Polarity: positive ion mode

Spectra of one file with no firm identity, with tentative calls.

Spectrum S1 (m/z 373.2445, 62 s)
• 58.0648:6 "C3H8N+"
• 60.0806:5 "C3H10N+"
• 70.0648:19 "C4H8N+"
• 81.0346:1
• 84.0805:8 "C5H10N+"
• 88.0761:6 "C4H10NO+"
• 100.0755:22 "C5H10NO+"
• 129.1053:1
• 130.0843:2
• 140.0700:2 "C7H10NO2+"
• 152.0240:2
• 158.0811:2 "C7H12NO3+"
• 195.0861:3
• 245.1480:4
• 245.1539:1
• 314.1688:2
• 343.2339:11 "C16H31N4O4+"
• 373.2441:100 "C17H33N4O5+ (precursor)"
-> Tentative composition C17H33N4O5+. The call may need more than this one scan.

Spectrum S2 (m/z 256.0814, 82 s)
• 43.0174:5 "C2H3O+"
• 55.0183:8 "C3H3O+"
• 57.0335:13 "C3H5O+"
• 73.0288:4 "C3H5O2+"
• 80.0495:9 "C5H6N+"
• 124.0393:100 "C6H6NO2+ (piece *[n+]1cccc(C(=O)[O-])c1)"
• 133.0484:6
-> [M]+ of C11H14NO6, probably ribosylnicotinic acid, O=C([O-])c1ccc[n+](C2OC(CO)C(O)C2O)c1. Class: Organooxygen compounds.
Chance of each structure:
ribosylnicotinic acid, O=C([O-])c1ccc[n+](C2OC(CO)C(O)C2O)c1 as [M]+, p=77%
O=C([O-])c1ccc[n+](C2OCC(O)C(O)C2O)c1 as [M+H]+, p=4%
other, p=19%

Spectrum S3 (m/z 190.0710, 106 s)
• 41.0386:37 "C3H5+"
• 43.0181:40 "C2H3O+"
• 45.0330:10 "C2H5O+"
• 56.0490:37 "C3H6N+"
• 57.0325:7 "C3H5O+"
• 66.0333:8 "C4H4N+"
• 68.0484:7
• 71.0493:7 "C4H7O+"
• 84.0442:88 "C4H6NO+"
• 87.0439:9 "C4H7O2+"
• 95.0599:12
• 100.0748:7 "C5H10NO+"
• 102.0548:45 "C4H8NO2+"
• 130.0504:100 "C5H8NO3+ (piece *CC(NC(C)=O)C(=O)O)"
• 130.0861:11
• 144.1136:21
• 148.0617:9
• 172.0988:9
-> [M+H]+ of C7H11NO5, probably N-acetyl-dl-glutamic acid, CC(=O)NC(CCC(=O)O)C(=O)O. Class: Carboxylic acids and derivatives.
Chance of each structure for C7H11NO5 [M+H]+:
N-acetyl-dl-glutamic acid, CC(=O)NC(CCC(=O)O)C(=O)O, p=80%
other, p=20%

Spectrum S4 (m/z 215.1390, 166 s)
• 70.0648:100 "C4H8N+"
• 169.1346:11 "C9H17N2O+"
• 215.1387:25 "C10H19N2O3+ (precursor)"
-> [M+H]+ of C10H18N2O3; a weak lead is H-Pro-Val-OH, CC(C)C(NC(=O)C1CCCN1)C(=O)O or something close to it. Class: Carboxylic acids and derivatives.
Chance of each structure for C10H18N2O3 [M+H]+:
H-Pro-Val-OH, CC(C)C(NC(=O)C1CCCN1)C(=O)O, p=53%
other, p=47%

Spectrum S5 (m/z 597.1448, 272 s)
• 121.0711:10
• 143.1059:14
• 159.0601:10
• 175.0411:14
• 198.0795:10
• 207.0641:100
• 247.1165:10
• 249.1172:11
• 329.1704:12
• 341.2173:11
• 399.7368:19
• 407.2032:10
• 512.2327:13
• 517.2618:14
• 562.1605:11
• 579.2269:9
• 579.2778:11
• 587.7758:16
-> Composition C26H29O16+; not identified further. Another ion of the same compound would help confirm this.

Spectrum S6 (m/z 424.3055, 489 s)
• 101.0590:8 "C5H9O2+"
• 211.1465:6
• 335.2442:5
• 353.2488:27
• 371.2585:100 "C24H35O3+"
• 389.2676:8
• 424.3060:55 "C24H42NO5+ (precursor)"
-> [M+NH4]+ of C24H38O5; best candidate, uncertain: 3-Dehydrocholic acid, CC(CCC(=O)O)C1CCC2C3C(O)CC4CC(=O)CCC4(C)C3CC(O)C12C. Class: Steroids and steroid derivatives.
Chance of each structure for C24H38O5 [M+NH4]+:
3-Dehydrocholic acid, CC(CCC(=O)O)C1CCC2C3C(O)CC4CC(=O)CCC4(C)C3CC(O)C12C, p=50%
6alpha,7alpha-Dihydroxy-3-oxo-5beta-cholan-24-oic Acid, CC(CCC(=O)O)C1CCC2C3C(O)C(O)C4CC(=O)CCC4(C)C3CCC12C, p=6%
6beta,12alpha-Dihydroxy-3-oxo-5beta-cholan-24-oic Acid, CC(CCC(=O)O)C1CCC2C3CC(O)C4CC(=O)CCC4(C)C3CC(O)C12C, p=5%
CC(CCC(=O)O)C1CCC2C3CCC4CC(O)CC(=O)C4(C)C3CC(O)C12C, p=5%
other, p=34%

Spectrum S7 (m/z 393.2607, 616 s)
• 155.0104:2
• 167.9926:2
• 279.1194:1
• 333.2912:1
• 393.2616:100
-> Composition C21H38NaO5+; not identified further. Another ion of the same compound would help confirm this.

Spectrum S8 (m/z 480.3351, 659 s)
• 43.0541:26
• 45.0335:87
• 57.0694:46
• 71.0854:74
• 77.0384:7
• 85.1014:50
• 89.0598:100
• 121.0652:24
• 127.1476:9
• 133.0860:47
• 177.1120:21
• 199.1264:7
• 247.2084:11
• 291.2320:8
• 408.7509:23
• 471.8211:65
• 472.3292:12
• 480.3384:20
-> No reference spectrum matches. Formula candidates: C24H50NO6S+ (61% of fragment height). Low-mass fragments fit 133.0860 C6H13O3+, 121.0652 C8H9O+, 89.0598 C4H9O2+, 85.1014 C6H13+, 77.0384 C6H5+, 71.0854 C5H11+, 45.0335 C2H5O+, 43.0541 C3H7+.

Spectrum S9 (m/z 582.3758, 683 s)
• 71.0486:9 "C4H7O+"
• 98.9841:5 "H4O4P+"
• 145.0861:100 "C7H13O3+"
• 155.0106:6 "C3H8O5P+"
• 225.0517:7 "C7H14O6P+"
• 281.0784:18 "C10H18O7P+"
• 299.0890:4 "C10H20O8P+"
• 547.3386:24 "C28H52O8P+"
• 565.3468:5
-> Tentative composition C28H57NO9P+.

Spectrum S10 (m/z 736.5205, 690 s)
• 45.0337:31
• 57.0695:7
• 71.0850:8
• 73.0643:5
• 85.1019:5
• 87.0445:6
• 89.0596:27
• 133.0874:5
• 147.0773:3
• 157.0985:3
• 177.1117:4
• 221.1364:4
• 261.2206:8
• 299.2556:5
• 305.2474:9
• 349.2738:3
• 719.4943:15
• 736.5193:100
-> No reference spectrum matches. Formula: undetermined. Neutral losses: NH3 to 719.4943. Low-mass fragments fit 89.0596 C4H9O2+, 87.0445 C4H7O2+, 57.0695 C4H9+, 45.0337 C2H5O+.

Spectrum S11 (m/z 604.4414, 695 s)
• 45.0333:30 "C2H5O+"
• 57.0696:16 "C4H9+"
• 71.0857:11 "C5H11+"
• 85.1006:12 "C6H13+"
• 87.0431:4
• 89.0597:34
• 117.0924:4
• 121.0653:6 "C8H9O+"
• 133.0854:16
• 165.0912:7 "C10H13O2+"
• 175.0971:5 "C8H15O4+"
• 177.1115:12
• 261.2197:8
• 305.2451:12
• 305.2529:4
• 447.2614:4
• 587.4158:28 "C32H59O9+"
• 604.4418:100 "C32H62NO9+ (precursor)"
-> Ion C32H62NO9+, likely [M+NH4]+ of C32H58O9; structure open.
Chance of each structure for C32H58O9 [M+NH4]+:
CCCCCCCCCCc1ccc(OCCOCCOCCOCCOCCOCCOCCOCCO)cc1 (in silico), p=10%
other, p=90%

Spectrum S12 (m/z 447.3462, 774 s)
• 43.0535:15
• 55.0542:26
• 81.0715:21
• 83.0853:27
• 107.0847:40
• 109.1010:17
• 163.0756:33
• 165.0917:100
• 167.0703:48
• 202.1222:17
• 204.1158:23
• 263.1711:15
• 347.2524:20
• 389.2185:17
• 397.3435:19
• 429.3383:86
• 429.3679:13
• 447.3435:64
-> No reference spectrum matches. Formula: undetermined. Low-mass fragments fit 167.0703 C9H11O3+, 109.1010 C8H13+, 83.0853 C6H11+, 55.0542 C4H7+.
